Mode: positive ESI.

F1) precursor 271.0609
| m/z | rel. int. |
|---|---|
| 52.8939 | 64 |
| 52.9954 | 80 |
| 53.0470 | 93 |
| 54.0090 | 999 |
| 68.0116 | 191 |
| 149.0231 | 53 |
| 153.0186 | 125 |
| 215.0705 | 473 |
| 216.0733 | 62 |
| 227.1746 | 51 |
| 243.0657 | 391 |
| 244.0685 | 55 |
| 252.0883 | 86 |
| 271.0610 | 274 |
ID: Composition C15H11O5+; not identified further.

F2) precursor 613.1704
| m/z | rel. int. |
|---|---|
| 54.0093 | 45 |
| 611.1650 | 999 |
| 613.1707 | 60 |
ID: Best ion formula, uncertain: C27H31O16+. The selected precursor is its M+2 isotope peak.

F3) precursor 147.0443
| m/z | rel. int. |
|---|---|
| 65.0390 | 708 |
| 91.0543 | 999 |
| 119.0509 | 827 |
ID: Composition C9H7O2+; not identified further.
Annotated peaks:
  91.0543: C7H7+
  65.0390: C5H5+

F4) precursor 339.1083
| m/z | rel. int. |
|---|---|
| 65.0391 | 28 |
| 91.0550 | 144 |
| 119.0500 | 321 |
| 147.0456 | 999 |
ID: [M+H]+ of C16H18O8; best candidate, uncertain: O=C(C=Cc1ccc(O)cc1)OC1CC(O)(C(=O)O)CC(O)C1O. Much of the strong signal is not assigned to this ion.

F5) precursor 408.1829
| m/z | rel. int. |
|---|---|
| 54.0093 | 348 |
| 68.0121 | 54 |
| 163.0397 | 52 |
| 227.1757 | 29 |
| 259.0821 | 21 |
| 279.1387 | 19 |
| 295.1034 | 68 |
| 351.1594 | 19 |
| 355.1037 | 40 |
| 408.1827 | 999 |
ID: C16H30N3O7S+; most likely C16H29N3O7S as [M+H]+. No structure assigned. Likely class: Carboxylic acids and derivatives. A better scan would help confirm this.
Chance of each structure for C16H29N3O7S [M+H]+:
  0.30 CCCC(CCO)SCC(NC(=O)CCC(N)C(=O)O)C(=O)NCC(=O)O
  0.70 other
Annotated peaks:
  408.1827: C16H30N3O7S+ precursor
  351.1594: C14H27N2O6S+
  279.1387: C11H23N2O4S+
  259.0821: C11H15O7+
  227.1757: C12H23N2O2+
  163.0397: C9H7O3+

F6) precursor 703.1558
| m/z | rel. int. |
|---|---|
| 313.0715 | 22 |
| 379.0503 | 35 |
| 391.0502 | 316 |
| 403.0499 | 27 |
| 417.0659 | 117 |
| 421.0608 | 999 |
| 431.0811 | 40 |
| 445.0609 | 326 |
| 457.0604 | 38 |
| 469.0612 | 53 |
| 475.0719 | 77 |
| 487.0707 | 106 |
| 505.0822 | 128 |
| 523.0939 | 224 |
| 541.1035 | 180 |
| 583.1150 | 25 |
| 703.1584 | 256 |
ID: Best ion formula, uncertain: C29H35O18S+.
Annotated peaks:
  703.1584: C29H35O18S+ precursor
  487.0707: C19H19O15+
  469.0612: C19H17O14+

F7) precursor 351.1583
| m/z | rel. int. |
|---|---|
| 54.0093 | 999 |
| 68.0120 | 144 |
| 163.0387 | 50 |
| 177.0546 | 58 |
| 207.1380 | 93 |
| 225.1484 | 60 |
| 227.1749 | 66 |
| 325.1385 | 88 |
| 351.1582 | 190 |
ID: Best ion formula, uncertain: C20H24NaO4+.
Annotated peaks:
  351.1582: C20H24NaO4+ precursor
  225.1484: C13H21O3+
  207.1380: C13H19O2+
  177.0546: C10H9O3+
  163.0387: C9H7O3+

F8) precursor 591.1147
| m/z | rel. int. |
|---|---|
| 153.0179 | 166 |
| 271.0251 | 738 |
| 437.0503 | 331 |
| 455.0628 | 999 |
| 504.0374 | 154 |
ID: Best ion formula, uncertain: C30H23O13+.
Chance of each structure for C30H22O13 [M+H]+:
  0.12 manniflavanone, O=C1c2c(O)cc(O)c(C3C(=O)c4c(O)cc(O)cc4OC3c3ccc(O)c(O)c3)c2OC(c2ccc(O)c(O)c2)C1O
  0.88 other
Annotated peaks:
  455.0628: C22H15O11+
  437.0503: C22H13O10+
  153.0179: C7H5O4+

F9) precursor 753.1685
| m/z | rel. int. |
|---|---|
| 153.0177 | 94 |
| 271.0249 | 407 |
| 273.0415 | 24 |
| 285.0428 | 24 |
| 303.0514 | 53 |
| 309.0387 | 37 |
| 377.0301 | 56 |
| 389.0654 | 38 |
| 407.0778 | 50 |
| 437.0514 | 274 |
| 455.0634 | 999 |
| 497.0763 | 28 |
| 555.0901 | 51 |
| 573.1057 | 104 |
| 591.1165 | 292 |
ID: Tentative formulas, best first: C24H37N2O25+ (score 0.09, explains 100%). Losses from the precursor: C6H10O5 to 591.1165, C6H12O6 to 573.1057.

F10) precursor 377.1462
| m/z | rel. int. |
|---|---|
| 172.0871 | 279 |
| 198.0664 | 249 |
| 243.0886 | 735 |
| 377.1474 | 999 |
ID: [M+H]+ of C17H20N4O6; best candidate, uncertain: Riboflavin, Cc1cc2nc3c(=O)[nH]c(=O)nc-3n(CC(O)C(O)C(O)CO)c2cc1C. Likely class: Pteridines and derivatives.
Chance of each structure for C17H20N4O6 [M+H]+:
  0.63 Riboflavin, Cc1cc2nc3c(=O)[nH]c(=O)nc-3n(CC(O)C(O)C(O)CO)c2cc1C
  0.10 Cc1ccc2c(nc3c(=O)[nH]c(=O)nc-3n2CC(O)C(O)C(O)CO)c1C
  0.03 Cc1ccc2nc3c(=O)[nH]c(=O)nc-3n(CC(O)C(O)C(O)CO)c2c1C
  0.24 other
Annotated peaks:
  377.1474: C17H21N4O6+ precursor
  243.0886: C12H11N4O2+
  198.0664: C11H8N3O+
  172.0871: C10H10N3+

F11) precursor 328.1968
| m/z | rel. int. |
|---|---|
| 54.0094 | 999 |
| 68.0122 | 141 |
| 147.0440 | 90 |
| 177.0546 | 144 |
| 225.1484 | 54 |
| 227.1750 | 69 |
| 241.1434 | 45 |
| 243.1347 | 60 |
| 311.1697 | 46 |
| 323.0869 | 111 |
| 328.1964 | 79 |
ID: Tentative formulas, best first: C13H30NO8+ (score 0.53, explains 59%). The first would be C13H26O8 as [M+NH4]+. Under C13H30NO8+: fragments: 311.1697 C13H27O8+, 177.0546 C10H9O3+, 147.0440 C9H7O2+.

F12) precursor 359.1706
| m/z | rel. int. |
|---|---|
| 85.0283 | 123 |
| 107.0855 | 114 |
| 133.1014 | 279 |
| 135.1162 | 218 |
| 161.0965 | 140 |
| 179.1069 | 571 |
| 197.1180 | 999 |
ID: Tentatively CC1(C)CC(OC2OC(CO)C(O)C(O)C2O)CC2(C)OC(=O)C=C12 or a related isomer (C17H26O8, [M+H]+). Likely class: Organooxygen compounds.
Chance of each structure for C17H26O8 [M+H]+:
  0.61 CC1(C)CC(OC2OC(CO)C(O)C(O)C2O)CC2(C)OC(=O)C=C12
  0.39 other
Annotated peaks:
  197.1180: C11H17O3+
  179.1069: C11H15O2+
  161.0965: C11H13O+
  135.1162: C10H15+
  133.1014: C10H13+
  107.0855: C8H11+
  85.0283: C4H5O2+

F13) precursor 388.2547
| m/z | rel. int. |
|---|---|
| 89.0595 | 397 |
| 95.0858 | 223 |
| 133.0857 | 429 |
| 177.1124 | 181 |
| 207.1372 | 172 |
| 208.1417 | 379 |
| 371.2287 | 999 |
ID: Likely Octaethylene glycol, OCCOCCOCCOCCOCCOCCOCCOCCO (C16H34O9, [M+NH4]+). Likely class: Organooxygen compounds.
Chance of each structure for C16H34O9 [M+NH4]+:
  0.88 Octaethylene glycol, OCCOCCOCCOCCOCCOCCOCCOCCO
  0.12 other
Annotated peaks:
  371.2287: C16H35O9+
  177.1124: C8H17O4+ (*CCOCCOCCOCCO)
  133.0857: C6H13O3+ (*CCOCCOCCO)
  95.0858: C7H11+
  89.0595: C4H9O2+ (*CCOCCO)

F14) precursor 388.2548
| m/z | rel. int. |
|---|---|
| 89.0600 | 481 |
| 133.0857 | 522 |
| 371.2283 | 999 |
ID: Best structure, with high confidence: Octaethylene glycol, OCCOCCOCCOCCOCCOCCOCCOCCO (C16H34O9, [M+NH4]+). Likely class: Organooxygen compounds.
Chance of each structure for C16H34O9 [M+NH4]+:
  0.91 Octaethylene glycol, OCCOCCOCCOCCOCCOCCOCCOCCO
  0.09 other
Annotated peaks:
  371.2283: C16H35O9+
  133.0857: C6H13O3+ (*CCOCCOCCO)
  89.0600: C4H9O2+ (*CCOCCO)

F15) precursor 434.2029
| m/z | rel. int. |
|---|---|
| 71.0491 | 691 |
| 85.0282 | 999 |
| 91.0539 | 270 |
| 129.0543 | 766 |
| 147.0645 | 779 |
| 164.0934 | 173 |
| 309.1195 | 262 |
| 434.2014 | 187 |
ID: Tentatively CC1OC(OC2C(OCc3ccccc3)OC(CO)C(O)C2O)C(O)C(O)C1O or a related isomer (C19H28O10, [M+NH4]+). Likely class: Organooxygen compounds.
Chance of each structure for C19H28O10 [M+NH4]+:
  0.15 hydrangeifolin I, CC1OC(OCC2OC(OCc3ccccc3)C(O)C(O)C2O)C(O)C(O)C1O
  0.12 CC1OC(OC2C(OCc3ccccc3)OC(CO)C(O)C2O)C(O)C(O)C1O
  0.73 other
Annotated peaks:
  434.2014: C19H32NO10+ precursor
  309.1195: C12H21O9+
  129.0543: C6H9O3+
  91.0539: C7H7+
  85.0282: C4H5O2+
  71.0491: C4H7O+

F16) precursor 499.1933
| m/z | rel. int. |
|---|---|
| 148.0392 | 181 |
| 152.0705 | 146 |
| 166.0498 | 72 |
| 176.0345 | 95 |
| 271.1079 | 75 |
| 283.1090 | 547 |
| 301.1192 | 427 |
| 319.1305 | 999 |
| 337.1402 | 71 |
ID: C22H31N2O11+; most likely C22H30N2O11 as [M+H]+. No structure assigned.
Annotated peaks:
  337.1402: C16H21N2O6+
  319.1305: C16H19N2O5+
  301.1192: C16H17N2O4+
  271.1079: C15H15N2O3+
  176.0345: C9H6NO3+
  166.0498: C8H8NO3+
  152.0705: C8H10NO2+
  148.0392: C8H6NO2+

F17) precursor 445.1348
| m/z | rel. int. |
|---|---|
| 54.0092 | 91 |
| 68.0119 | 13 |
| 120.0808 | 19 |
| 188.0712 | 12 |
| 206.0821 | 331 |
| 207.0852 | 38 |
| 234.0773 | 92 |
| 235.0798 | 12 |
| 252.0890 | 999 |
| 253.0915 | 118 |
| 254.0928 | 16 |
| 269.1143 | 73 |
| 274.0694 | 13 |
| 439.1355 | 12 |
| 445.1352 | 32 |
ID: Composition C19H25O12+; not identified further. A better scan would help confirm this. Much of the strong signal is not assigned to this ion.

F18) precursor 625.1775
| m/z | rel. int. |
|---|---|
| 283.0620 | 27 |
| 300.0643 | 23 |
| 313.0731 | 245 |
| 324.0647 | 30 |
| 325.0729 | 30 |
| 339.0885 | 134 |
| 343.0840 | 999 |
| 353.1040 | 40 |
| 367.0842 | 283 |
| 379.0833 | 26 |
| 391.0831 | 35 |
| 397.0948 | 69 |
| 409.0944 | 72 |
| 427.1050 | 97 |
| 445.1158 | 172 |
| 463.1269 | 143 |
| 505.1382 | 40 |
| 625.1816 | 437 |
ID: Composition C28H33O16+; not identified further. A better scan would help confirm this.

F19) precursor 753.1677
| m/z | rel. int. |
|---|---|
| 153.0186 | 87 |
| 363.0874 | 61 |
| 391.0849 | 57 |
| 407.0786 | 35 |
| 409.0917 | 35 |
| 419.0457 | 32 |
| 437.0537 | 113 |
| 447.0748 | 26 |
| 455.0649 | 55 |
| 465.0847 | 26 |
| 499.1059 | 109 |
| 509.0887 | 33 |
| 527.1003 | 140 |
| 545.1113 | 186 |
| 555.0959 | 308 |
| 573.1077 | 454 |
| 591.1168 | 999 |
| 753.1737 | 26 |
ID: Best ion formula, uncertain: C36H33O18+.
Annotated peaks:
  753.1737: C36H33O18+ precursor
  591.1168: C30H23O13+
  573.1077: C23H25O17+
  555.0959: C30H19O11+
  545.1113: C29H21O11+
  527.1003: C29H19O10+
  499.1059: C28H19O9+
  363.0874: C21H15O6+
  153.0186: C7H5O4+

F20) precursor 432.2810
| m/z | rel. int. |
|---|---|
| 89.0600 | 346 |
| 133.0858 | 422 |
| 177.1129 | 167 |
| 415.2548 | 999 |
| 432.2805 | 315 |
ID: Likely Nonaethylene glycol, OCCOCCOCCOCCOCCOCCOCCOCCOCCO (C18H38O10, [M+NH4]+). Likely class: Organooxygen compounds.
Chance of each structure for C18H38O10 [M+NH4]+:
  0.86 Nonaethylene glycol, OCCOCCOCCOCCOCCOCCOCCOCCOCCO
  0.14 other
Annotated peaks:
  432.2805: C18H42NO10+ precursor
  415.2548: C18H39O10+
  177.1129: C8H17O4+ (*CCOCCOCCOCCO)
  133.0858: C6H13O3+ (*CCOCCOCCO)
  89.0600: C4H9O2+ (*CCOCCO)

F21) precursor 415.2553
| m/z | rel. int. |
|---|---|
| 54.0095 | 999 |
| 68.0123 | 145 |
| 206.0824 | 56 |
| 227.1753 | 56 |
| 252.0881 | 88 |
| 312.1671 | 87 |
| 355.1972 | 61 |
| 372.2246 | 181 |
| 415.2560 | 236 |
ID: [M+H]+ of C18H38O10; best candidate, uncertain: Nonaethylene glycol, OCCOCCOCCOCCOCCOCCOCCOCCOCCO. This ion alone may not settle the call.
Annotated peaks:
  415.2560: C18H39O10+ precursor
  355.1972: C15H31O9+

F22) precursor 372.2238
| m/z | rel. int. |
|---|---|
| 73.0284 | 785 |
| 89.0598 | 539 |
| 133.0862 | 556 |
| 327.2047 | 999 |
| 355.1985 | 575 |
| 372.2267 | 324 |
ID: C15H34NO9+; most likely C15H30O9 as [M+NH4]+. No structure assigned. Likely class: Carboxylic acids and derivatives.
Chance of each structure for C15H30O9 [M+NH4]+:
  0.22 O=COCCOCCOCCOCCOCCOCCOCCO (in silico)
  0.05 O=C(O)CCOCCOCCOCCOCCOCCOCCO
  0.73 other
Annotated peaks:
  372.2267: C15H34NO9+ precursor
  355.1985: C15H31O9+
  133.0862: C6H13O3+
  89.0598: C4H9O2+
  73.0284: C3H5O2+

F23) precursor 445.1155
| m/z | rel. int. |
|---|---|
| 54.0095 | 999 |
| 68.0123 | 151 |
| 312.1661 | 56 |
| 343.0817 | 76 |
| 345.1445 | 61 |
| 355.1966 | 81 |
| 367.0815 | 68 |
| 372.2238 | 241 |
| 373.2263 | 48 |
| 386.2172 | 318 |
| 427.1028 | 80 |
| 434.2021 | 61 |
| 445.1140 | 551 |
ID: [M+H-H2O]+ of C22H22O11; probably Isoscoparin, COc1cc(-c2cc(=O)c3c(O)c(C4OC(CO)C(O)C(O)C4O)c(O)cc3o2)ccc1O or a near isomer. Likely class: Flavonoids. A better scan would help confirm this.
Chance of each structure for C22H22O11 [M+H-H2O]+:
  0.14 Swertiajaponin, COc1cc2oc(-c3ccc(O)c(O)c3)cc(=O)c2c(O)c1C1OC(CO)C(O)C(O)C1O
  0.12 Isoscoparin, COc1cc(-c2cc(=O)c3c(O)c(C4OC(CO)C(O)C(O)C4O)c(O)cc3o2)ccc1O
  0.74 other
Annotated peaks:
  445.1140: C22H21O10+ precursor
  427.1028: C22H19O9+
  367.0815: C20H15O7+
  343.0817: C18H15O7+

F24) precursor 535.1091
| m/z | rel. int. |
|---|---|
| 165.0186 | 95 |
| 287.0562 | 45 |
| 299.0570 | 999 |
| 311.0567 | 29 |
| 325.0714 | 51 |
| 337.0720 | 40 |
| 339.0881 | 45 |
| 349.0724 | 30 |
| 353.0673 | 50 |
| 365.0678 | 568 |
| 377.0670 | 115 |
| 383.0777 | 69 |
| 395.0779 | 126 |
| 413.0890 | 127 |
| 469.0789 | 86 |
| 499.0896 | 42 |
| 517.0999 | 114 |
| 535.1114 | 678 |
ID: Tentatively O=C(O)CC(=O)OCC1OC(c2c(O)cc3oc(-c4ccc(O)c(O)c4)cc(=O)c3c2O)C(O)C(O)C1O or a related isomer (C24H22O14, [M+H]+). Likely class: Flavonoids.
Chance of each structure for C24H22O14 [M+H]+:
  0.26 O=C(O)CC(=O)OCC1OC(c2c(O)cc3oc(-c4ccc(O)c(O)c4)cc(=O)c3c2O)C(O)C(O)C1O
  0.03 O=C(O)CC(=O)OCC1OC(c2c(O)cc(O)c3c(=O)cc(-c4ccc(O)c(O)c4)oc23)C(O)C(O)C1O (in silico)
  0.71 other
Annotated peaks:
  535.1114: C24H23O14+ precursor
  517.0999: C24H21O13+
  499.0896: C24H19O12+
  469.0789: C23H17O11+
  413.0890: C21H17O9+
  395.0779: C21H15O8+
  383.0777: C20H15O8+
  377.0670: C21H13O7+
  365.0678: C20H13O7+
  353.0673: C19H13O7+
  339.0881: C19H15O6+
  325.0714: C18H13O6+
  299.0570: C16H11O6+
  287.0562: C15H11O6+
  165.0186: C8H5O4+

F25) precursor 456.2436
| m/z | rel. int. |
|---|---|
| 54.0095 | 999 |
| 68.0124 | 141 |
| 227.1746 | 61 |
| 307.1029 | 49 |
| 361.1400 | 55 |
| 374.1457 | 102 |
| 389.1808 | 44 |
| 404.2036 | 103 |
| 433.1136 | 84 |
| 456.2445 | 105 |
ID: No confident match or formula.
